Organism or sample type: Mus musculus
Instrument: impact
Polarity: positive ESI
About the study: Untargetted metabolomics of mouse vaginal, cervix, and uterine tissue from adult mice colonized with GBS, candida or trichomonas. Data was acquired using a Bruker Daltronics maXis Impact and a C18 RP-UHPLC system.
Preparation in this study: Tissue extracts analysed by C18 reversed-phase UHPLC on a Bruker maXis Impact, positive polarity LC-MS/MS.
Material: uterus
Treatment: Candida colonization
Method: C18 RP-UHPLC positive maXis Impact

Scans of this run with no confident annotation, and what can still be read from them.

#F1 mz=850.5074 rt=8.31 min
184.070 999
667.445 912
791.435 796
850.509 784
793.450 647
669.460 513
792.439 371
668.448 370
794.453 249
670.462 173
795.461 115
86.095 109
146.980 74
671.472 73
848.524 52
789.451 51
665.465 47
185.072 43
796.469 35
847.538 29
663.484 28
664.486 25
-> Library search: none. Formula: undetermined. Losses from the precursor: C3H9N to 791.435. Low-mass fragments fit 86.095 C5H12N+.

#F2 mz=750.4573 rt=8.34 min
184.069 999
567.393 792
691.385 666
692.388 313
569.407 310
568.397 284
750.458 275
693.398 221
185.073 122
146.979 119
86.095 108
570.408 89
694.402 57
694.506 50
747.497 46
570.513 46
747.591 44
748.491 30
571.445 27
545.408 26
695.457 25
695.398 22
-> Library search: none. Formula: undetermined. Losses from the precursor: C3H9N to 691.385. Low-mass fragments fit 86.095 C5H12N+.

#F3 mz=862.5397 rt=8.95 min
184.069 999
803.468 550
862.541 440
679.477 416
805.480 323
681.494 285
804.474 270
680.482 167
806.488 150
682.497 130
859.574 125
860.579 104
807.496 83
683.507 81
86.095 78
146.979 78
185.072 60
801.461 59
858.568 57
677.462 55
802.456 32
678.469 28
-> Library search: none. Formula: undetermined. Losses from the precursor: C3H9N to 803.468. Low-mass fragments fit 86.095 C5H12N+.

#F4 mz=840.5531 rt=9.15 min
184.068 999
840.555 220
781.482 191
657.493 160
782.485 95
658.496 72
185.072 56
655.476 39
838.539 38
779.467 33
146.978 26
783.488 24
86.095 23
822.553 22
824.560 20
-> Ion formula probably C47H80NNaO8P+. This ion alone may not settle the call. Estimated probability 0.73.

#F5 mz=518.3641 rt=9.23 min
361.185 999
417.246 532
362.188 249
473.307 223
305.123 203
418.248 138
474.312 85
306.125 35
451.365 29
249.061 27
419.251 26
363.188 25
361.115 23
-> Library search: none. Candidate ion formulas, none certain: C27H52NO8+ (76% of fragment height). Losses from the precursor: C2H7N to 473.307.

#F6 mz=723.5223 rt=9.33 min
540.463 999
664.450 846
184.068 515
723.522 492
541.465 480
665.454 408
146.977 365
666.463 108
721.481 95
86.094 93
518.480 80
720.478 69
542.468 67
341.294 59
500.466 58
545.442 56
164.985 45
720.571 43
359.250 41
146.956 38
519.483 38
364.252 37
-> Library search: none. Formula: undetermined. Losses from the precursor: C3H9N to 664.450. Low-mass fragments fit 86.094 C5H12N+.

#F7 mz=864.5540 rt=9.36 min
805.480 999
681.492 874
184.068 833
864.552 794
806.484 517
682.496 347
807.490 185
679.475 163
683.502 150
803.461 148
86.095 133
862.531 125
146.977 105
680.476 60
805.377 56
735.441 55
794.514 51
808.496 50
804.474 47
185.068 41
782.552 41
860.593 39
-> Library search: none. Formula: undetermined. Losses from the precursor: C3H9N to 805.480. Low-mass fragments fit 86.095 C5H12N+.

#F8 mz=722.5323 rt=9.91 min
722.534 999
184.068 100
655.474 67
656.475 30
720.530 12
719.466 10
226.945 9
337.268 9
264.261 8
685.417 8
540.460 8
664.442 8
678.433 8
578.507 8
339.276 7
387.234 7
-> Ion formula probably C45H72NO6+. The call may need more than this one scan.
